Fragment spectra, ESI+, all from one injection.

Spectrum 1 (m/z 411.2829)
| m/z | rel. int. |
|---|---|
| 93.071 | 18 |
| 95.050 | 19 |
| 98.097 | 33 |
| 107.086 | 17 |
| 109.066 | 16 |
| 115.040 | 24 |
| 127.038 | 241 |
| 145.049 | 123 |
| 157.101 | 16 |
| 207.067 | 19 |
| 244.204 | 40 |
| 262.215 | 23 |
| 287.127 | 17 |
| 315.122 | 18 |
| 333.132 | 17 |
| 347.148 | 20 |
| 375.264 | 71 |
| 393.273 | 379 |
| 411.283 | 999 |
Ion C22H39N2O5+, likely [M+H]+ of C22H38N2O5; structure open. RT = 335 s.
Assigned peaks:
  m/z 411.283 precursor
  m/z 393.273 C22H37N2O4+ loss of H2O
  m/z 262.215 C17H28NO+
  m/z 244.204 C17H26N+
  m/z 157.101 C12H13+
  m/z 145.049 C6H9O4+
  m/z 127.038 C6H7O3+

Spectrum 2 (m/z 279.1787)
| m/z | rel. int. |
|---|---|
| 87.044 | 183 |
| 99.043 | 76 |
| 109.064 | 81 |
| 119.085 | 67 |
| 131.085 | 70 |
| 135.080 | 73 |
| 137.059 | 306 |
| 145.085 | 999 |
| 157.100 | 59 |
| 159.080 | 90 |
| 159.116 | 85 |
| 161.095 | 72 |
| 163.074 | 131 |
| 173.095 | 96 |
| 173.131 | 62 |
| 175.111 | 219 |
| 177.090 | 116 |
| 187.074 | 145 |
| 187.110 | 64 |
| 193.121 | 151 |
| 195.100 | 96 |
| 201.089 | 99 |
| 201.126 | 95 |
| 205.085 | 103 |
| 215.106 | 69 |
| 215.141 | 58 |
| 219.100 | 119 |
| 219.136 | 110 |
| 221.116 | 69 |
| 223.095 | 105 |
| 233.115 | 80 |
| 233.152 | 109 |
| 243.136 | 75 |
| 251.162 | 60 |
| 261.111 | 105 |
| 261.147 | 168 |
Ion C13H27O6+, likely [M+H]+ of C13H26O6; structure open. RT = 336 s.
Assigned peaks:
  m/z 195.100 C11H15O3+ loss of C2H12O3
  m/z 193.121 C12H17O2+ loss of CH10O4
  m/z 177.090 C11H13O2+
  m/z 175.111 C12H15O+
  m/z 163.074 C10H11O2+
  m/z 161.095 C11H13O+
  m/z 159.116 C12H15+
  m/z 145.085 C7H13O3+
  m/z 137.059 C8H9O2+
  m/z 135.080 C9H11O+
  m/z 131.085 C10H11+
  m/z 119.085 C9H11+
  m/z 109.064 C7H9O+
  m/z 99.043 C5H7O2+
  m/z 87.044 C4H7O2+

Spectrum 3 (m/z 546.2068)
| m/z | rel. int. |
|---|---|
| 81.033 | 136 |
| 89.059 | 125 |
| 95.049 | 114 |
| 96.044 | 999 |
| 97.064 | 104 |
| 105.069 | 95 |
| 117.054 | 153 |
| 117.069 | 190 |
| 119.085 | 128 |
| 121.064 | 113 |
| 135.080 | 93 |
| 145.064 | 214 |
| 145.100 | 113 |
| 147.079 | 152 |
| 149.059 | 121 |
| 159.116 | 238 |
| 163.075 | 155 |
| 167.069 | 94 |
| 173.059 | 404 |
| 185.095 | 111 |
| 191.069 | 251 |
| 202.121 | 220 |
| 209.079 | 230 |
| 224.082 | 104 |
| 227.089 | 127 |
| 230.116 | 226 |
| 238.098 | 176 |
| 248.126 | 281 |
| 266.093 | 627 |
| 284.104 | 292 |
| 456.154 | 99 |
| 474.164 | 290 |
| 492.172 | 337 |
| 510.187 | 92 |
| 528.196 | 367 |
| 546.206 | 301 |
Tentative formulas, best first: C24H37NO11P+ (score 0.50, explains 100%); C29H33NNaO8+ (score 0.42, explains 100%). Precursor loses H2O to 528.196. Fragments with one fitting formula: 159.116 C12H15+, 145.100 C11H13+, 135.080 C9H11O+, 121.064 C8H9O+, 119.085 C9H11+, 117.069 C9H9+, 117.054 C5H9O3+, 105.069 C8H9+, 97.064 C6H9O+, 96.044 C5H6NO+, 95.049 C6H7O+, 89.059 C4H9O2+, 81.033 C5H5O+. RT = 336 s

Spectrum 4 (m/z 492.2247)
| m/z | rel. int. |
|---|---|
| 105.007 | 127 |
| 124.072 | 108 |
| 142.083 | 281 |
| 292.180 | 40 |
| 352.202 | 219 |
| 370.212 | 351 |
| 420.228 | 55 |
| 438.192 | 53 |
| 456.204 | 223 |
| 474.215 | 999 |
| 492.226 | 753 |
Precursor loses H2O to 474.215, 2 H2O to 456.204. RT = 342 s

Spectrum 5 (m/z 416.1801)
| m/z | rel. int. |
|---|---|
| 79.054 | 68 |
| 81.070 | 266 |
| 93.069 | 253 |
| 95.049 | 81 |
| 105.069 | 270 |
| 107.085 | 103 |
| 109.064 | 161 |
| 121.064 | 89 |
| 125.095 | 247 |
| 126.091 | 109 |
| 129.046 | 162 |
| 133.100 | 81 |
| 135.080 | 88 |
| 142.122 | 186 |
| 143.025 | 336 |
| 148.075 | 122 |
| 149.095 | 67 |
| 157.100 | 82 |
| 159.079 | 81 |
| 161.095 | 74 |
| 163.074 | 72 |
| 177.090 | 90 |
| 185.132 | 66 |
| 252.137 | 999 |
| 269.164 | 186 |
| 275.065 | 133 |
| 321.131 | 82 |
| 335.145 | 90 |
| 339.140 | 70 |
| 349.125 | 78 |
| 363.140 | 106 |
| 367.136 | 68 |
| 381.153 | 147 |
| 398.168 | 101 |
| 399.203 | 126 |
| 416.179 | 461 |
Fragments with one fitting formula: 157.100 C12H13+, 149.095 C10H13O+, 142.122 C8H16NO+, 135.080 C9H11O+, 133.100 C10H13+, 126.091 C7H12NO+, 125.095 C8H13O+, 121.064 C8H9O+, 109.064 C7H9O+, 107.085 C8H11+, 105.069 C8H9+, 95.049 C6H7O+, 93.069 C7H9+, 81.070 C6H9+, 79.054 C6H7+. RT = 342 s

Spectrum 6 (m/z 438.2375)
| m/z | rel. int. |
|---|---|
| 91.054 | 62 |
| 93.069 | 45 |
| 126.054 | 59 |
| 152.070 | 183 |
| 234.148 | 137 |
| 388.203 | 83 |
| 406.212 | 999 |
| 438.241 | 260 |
Precursor loses CH4O to 406.212. Fragments with one fitting formula: 152.070 C8H10NO2+, 126.054 C6H8NO2+, 91.054 C7H7+. RT = 343 s

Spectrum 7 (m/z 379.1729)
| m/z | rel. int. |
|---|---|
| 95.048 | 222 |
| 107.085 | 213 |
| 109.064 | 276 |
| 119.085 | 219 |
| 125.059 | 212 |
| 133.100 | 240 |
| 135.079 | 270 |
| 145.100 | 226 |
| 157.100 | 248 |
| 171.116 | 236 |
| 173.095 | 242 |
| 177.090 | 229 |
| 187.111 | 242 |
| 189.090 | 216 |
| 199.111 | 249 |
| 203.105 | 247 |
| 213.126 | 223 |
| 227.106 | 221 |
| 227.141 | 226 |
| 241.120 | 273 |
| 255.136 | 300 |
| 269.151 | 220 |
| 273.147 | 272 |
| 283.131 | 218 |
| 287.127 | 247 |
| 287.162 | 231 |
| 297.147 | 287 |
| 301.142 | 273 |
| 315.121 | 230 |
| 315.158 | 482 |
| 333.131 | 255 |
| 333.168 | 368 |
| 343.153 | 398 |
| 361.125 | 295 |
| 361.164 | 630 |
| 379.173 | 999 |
Ion C20H27O7+, likely [M+H]+ of C20H26O7; structure open. RT = 346 s.
Assigned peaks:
  m/z 379.173 precursor
  m/z 343.153 C20H23O5+ loss of 2 H2O
  m/z 333.168 C19H25O5+ loss of CH2O2
  m/z 333.131 C18H21O6+ loss of C2H6O
  m/z 315.158 C19H23O4+ loss of CH2O2 + H2O
  m/z 315.121 C18H19O5+ loss of C2H8O2
  m/z 301.142 C18H21O4+ loss of C2H6O3
  m/z 297.147 C19H21O3+ loss of CH6O4
  m/z 287.162 C18H23O3+ loss of C2H4O4
  m/z 287.127 C17H19O4+ loss of C3H8O3
  m/z 283.131 C18H19O3+ loss of C2H8O4
  m/z 273.147 C17H21O3+
  m/z 255.136 C17H19O2+
  m/z 241.120 C16H17O2+
  m/z 227.141 C16H19O+
  m/z 227.106 C15H15O2+
  m/z 213.126 C15H17O+
  m/z 203.105 C13H15O2+
  m/z 199.111 C14H15O+
  m/z 189.090 C12H13O2+
  m/z 187.111 C13H15O+
  m/z 177.090 C11H13O2+
  m/z 173.095 C12H13O+
  m/z 171.116 C13H15+
  m/z 157.100 C12H13+
  m/z 145.100 C11H13+
  m/z 135.079 C9H11O+
  m/z 133.100 C10H13+
  m/z 125.059 C7H9O2+
  m/z 119.085 C9H11+
  m/z 109.064 C7H9O+
  m/z 107.085 C8H11+
  m/z 95.048 C6H7O+

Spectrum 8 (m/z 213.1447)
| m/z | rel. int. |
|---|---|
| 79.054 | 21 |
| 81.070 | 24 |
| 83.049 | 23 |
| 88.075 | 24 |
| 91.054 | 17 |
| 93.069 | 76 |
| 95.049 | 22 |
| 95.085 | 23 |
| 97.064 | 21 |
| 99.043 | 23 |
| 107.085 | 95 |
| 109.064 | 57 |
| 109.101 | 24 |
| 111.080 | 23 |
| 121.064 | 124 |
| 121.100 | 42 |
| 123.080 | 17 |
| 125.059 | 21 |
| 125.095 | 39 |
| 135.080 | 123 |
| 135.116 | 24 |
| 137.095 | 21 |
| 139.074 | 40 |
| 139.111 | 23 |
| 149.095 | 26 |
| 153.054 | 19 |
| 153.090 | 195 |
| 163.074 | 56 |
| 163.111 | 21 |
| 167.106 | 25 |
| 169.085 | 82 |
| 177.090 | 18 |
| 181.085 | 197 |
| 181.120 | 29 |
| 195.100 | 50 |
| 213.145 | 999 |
Precursor loses CH4O to 181.120. Fragments with one fitting formula: 167.106 C10H15O2+, 153.090 C9H13O2+, 139.111 C9H15O+, 139.074 C8H11O2+, 137.095 C9H13O+. RT = 349 s

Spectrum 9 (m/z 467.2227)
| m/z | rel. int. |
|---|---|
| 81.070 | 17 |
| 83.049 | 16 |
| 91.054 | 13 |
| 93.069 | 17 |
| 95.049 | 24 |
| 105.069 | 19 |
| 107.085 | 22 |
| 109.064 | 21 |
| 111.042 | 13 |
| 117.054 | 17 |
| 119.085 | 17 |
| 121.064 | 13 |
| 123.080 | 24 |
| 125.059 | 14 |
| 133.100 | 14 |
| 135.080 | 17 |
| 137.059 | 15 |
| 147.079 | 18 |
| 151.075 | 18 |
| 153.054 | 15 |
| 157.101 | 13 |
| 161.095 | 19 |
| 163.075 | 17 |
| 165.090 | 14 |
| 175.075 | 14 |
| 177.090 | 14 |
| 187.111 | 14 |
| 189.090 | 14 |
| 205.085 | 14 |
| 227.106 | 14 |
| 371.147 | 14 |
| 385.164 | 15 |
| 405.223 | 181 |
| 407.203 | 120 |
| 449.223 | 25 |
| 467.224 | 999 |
Tentative formulas, best first: C22H36NaO9+ (score 0.10, explains 91%). Precursor loses C2H4O2 to 407.203. Fragments with one fitting formula: 165.090 C10H13O2+, 153.054 C8H9O3+, 151.075 C9H11O2+, 137.059 C8H9O2+, 135.080 C9H11O+, 133.100 C10H13+, 125.059 C7H9O2+, 123.080 C8H11O+, 121.064 C8H9O+, 119.085 C9H11+, 117.054 C5H9O3+, 109.064 C7H9O+, 107.085 C8H11+, 105.069 C8H9+, 95.049 C6H7O+, 93.069 C7H9+, 91.054 C7H7+, 83.049 C5H7O+, 81.070 C6H9+. RT = 350 s

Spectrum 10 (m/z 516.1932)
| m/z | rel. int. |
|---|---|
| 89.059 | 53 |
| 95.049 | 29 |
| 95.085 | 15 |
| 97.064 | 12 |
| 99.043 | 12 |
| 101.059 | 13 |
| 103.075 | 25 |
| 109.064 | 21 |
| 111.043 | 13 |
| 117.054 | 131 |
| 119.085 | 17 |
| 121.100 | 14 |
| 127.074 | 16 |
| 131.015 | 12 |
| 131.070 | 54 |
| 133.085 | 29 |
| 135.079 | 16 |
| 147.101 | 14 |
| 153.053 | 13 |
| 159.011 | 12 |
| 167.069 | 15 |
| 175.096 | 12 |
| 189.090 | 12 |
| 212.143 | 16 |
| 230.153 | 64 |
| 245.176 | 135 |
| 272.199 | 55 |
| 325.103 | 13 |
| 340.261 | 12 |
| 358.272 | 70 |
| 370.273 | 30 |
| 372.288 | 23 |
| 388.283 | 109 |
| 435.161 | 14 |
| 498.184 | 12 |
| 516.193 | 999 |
Fragments with one fitting formula: 153.053 C8H9O3+, 147.101 C7H15O3+, 133.085 C6H13O3+, 131.070 C6H11O3+, 127.074 C7H11O2+, 121.100 C9H13+, 119.085 C9H11+, 117.054 C5H9O3+, 111.043 C6H7O2+, 109.064 C7H9O+, 103.075 C5H11O2+, 101.059 C5H9O2+, 99.043 C5H7O2+, 97.064 C6H9O+, 95.085 C7H11+, 95.049 C6H7O+, 89.059 C4H9O2+. RT = 352 s

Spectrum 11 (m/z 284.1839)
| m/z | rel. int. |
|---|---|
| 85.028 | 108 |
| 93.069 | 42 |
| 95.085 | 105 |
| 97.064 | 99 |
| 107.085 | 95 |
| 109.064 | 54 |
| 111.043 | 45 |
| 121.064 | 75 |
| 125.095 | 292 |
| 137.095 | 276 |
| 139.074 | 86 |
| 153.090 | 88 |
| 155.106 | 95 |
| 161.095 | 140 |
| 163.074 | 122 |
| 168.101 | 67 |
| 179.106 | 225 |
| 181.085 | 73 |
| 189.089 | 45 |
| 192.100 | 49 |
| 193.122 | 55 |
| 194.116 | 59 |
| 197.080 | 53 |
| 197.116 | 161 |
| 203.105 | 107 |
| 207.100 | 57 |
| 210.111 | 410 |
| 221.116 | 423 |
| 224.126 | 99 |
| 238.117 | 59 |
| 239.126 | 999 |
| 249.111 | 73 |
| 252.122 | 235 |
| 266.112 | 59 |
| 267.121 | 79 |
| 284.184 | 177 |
Best ion formula, uncertain: C15H26NO4+. RT = 352 s.
Assigned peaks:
  m/z 284.184 precursor
  m/z 239.126 C13H19O4+ loss of C2H7N
  m/z 224.126 C12H18NO3+ loss of C3H8O
  m/z 221.116 C13H17O3+ loss of C2H9NO
  m/z 210.111 C11H16NO3+ loss of C4H10O
  m/z 207.100 C12H15O3+ loss of C3H11NO
  m/z 203.105 C13H15O2+ loss of C2H11NO2
  m/z 197.116 C11H17O3+ loss of C4H9NO
  m/z 197.080 C10H13O4+ loss of C5H13N
  m/z 194.116 C11H16NO2+ loss of C4H10O2
  m/z 193.122 C12H17O2+ loss of C3H9NO2
  m/z 189.089 C12H13O2+ loss of C3H13NO2
  m/z 181.085 C10H13O3+
  m/z 179.106 C11H15O2+
  m/z 168.101 C9H14NO2+
  m/z 155.106 C9H15O2+
  m/z 153.090 C9H13O2+
  m/z 139.074 C8H11O2+
  m/z 137.095 C9H13O+
  m/z 125.095 C8H13O+
  m/z 121.064 C8H9O+
  m/z 111.043 C6H7O2+
  m/z 109.064 C7H9O+
  m/z 107.085 C8H11+
  m/z 97.064 C6H9O+
  m/z 95.085 C7H11+
  m/z 93.069 C7H9+
  m/z 85.028 C4H5O2+

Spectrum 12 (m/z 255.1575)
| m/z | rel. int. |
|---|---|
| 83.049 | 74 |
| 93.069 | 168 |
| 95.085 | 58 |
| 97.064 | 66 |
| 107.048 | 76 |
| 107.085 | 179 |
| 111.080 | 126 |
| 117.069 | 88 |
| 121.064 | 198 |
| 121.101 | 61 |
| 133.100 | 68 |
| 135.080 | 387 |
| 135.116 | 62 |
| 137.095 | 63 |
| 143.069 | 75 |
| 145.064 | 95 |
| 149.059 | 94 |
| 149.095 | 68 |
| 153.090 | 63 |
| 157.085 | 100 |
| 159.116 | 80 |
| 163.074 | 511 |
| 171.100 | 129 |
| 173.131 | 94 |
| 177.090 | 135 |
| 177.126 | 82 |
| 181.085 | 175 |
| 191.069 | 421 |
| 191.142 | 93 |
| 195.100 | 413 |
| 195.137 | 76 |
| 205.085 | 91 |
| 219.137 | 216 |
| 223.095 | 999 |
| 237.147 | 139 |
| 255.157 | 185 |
Ion C14H23O4+, likely [M+H]+ of C14H22O4; structure open. RT = 353 s.
Assigned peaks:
  m/z 255.157 precursor
  m/z 237.147 C14H21O3+ loss of H2O
  m/z 219.137 C14H19O2+ loss of 2 H2O
  m/z 195.137 C12H19O2+ loss of C2H4O2
  m/z 195.100 C11H15O3+ loss of C3H8O
  m/z 191.142 C13H19O+ loss of CH2O2 + H2O
  m/z 181.085 C10H13O3+ loss of C4H10O
  m/z 177.126 C12H17O+ loss of C2H6O3
  m/z 177.090 C11H13O2+ loss of C3H10O2
  m/z 173.131 C13H17+ loss of CH6O4
  m/z 171.100 C9H15O3+ loss of C5H8O
  m/z 159.116 C12H15+ loss of C2H8O4
  m/z 157.085 C8H13O3+ loss of C6H10O
  m/z 153.090 C9H13O2+
  m/z 149.095 C10H13O+
  m/z 143.069 C7H11O3+
  m/z 137.095 C9H13O+
  m/z 135.116 C10H15+
  m/z 135.080 C9H11O+
  m/z 133.100 C10H13+
  m/z 121.101 C9H13+
  m/z 121.064 C8H9O+
  m/z 117.069 C9H9+
  m/z 111.080 C7H11O+
  m/z 107.085 C8H11+
  m/z 107.048 C7H7O+
  m/z 97.064 C6H9O+
  m/z 95.085 C7H11+
  m/z 93.069 C7H9+
  m/z 83.049 C5H7O+

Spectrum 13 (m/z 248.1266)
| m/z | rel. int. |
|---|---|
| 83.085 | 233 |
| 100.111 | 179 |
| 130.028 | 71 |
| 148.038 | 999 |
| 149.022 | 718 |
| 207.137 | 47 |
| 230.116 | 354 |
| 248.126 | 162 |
Likely 2-(cyclohexylcarbamoyl)benzoic acid, O=C(O)c1ccccc1C(=O)NC1CCCCC1 (C14H17NO3, [M+H]+). Class: Benzene and substituted derivatives. RT = 354 s.
Assigned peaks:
  m/z 248.126 precursor
  m/z 230.116 C14H16NO2+ loss of H2O
  m/z 149.022 C8H5O3+ (piece *C(=O)c1ccccc1C(=O)O)
  m/z 148.038 C8H6NO2+
  m/z 100.111 C6H14N+ (piece *NC1CCCCC1)
  m/z 83.085 C6H11+ (piece *C1CCCCC1)
Ranked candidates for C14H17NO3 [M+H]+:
  0.76 2-(cyclohexylcarbamoyl)benzoic acid, O=C(O)c1ccccc1C(=O)NC1CCCCC1
  0.24 none of these

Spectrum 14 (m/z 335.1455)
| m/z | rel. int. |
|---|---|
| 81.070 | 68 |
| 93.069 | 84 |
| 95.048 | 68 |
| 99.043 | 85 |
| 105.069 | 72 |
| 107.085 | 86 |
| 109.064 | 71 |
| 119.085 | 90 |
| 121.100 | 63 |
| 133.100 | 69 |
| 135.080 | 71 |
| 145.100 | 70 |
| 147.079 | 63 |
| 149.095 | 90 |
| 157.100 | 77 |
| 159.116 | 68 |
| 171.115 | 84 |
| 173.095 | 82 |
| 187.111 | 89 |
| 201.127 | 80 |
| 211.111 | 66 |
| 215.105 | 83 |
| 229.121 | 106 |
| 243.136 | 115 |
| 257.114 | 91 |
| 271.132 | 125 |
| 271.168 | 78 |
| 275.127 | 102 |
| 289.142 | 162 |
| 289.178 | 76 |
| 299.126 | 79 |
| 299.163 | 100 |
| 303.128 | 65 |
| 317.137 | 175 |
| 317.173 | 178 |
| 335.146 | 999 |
Ion C18H23O6+, likely [M+H]+ of C18H22O6; structure open. RT = 358 s.
Assigned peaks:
  m/z 335.146 precursor
  m/z 317.137 C18H21O5+ loss of H2O
  m/z 299.126 C18H19O4+ loss of 2 H2O
  m/z 289.142 C17H21O4+ loss of CH2O2
  m/z 275.127 C16H19O4+ loss of C2H4O2
  m/z 271.132 C17H19O3+ loss of CH2O2 + H2O
  m/z 243.136 C16H19O2+ loss of C2H4O4
  m/z 229.121 C15H17O2+
  m/z 215.105 C14H15O2+
  m/z 201.127 C14H17O+
  m/z 187.111 C13H15O+
  m/z 173.095 C12H13O+
  m/z 171.115 C13H15+
  m/z 159.116 C12H15+
  m/z 157.100 C12H13+
  m/z 149.095 C10H13O+
  m/z 147.079 C10H11O+
  m/z 145.100 C11H13+
  m/z 135.080 C9H11O+
  m/z 133.100 C10H13+
  m/z 121.100 C9H13+
  m/z 119.085 C9H11+
  m/z 109.064 C7H9O+
  m/z 107.085 C8H11+
  m/z 105.069 C8H9+
  m/z 99.043 C5H7O2+
  m/z 95.048 C6H7O+
  m/z 93.069 C7H9+
  m/z 81.070 C6H9+

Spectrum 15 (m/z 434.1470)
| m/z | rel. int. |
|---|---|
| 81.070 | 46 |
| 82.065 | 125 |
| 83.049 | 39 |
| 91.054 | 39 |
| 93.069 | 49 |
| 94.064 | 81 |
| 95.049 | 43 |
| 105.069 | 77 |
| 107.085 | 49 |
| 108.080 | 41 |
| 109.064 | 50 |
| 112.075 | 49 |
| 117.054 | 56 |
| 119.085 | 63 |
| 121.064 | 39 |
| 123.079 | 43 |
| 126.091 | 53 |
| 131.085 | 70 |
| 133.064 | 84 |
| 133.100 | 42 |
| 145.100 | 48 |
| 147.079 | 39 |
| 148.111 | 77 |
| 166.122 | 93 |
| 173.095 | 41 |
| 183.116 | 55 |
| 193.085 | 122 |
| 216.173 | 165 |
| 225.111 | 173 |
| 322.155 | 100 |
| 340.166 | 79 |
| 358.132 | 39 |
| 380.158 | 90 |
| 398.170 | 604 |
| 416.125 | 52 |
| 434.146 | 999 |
Precursor loses HCl to 398.170. Fragments with one fitting formula: 166.122 C10H16NO+, 148.111 C10H14N+, 145.100 C11H13+, 133.100 C10H13+, 131.085 C10H11+, 126.091 C7H12NO+, 123.079 C8H11O+, 121.064 C8H9O+, 119.085 C9H11+, 117.054 C5H9O3+, 112.075 C6H10NO+, 109.064 C7H9O+, 108.080 C7H10N+, 107.085 C8H11+, 105.069 C8H9+, 95.049 C6H7O+, 94.064 C6H8N+, 93.069 C7H9+, 91.054 C7H7+, 83.049 C5H7O+, 82.065 C5H8N+, 81.070 C6H9+. RT = 358 s

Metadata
Source given for the study: environmental samples
Instrument: Q Exactive
Preparation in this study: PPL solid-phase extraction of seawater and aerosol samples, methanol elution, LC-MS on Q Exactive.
Material: seawater dissolved organic matter
Time: bloom 3
Extract: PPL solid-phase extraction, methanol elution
Project: IIN - MART2018 Sea Spray Aerosol
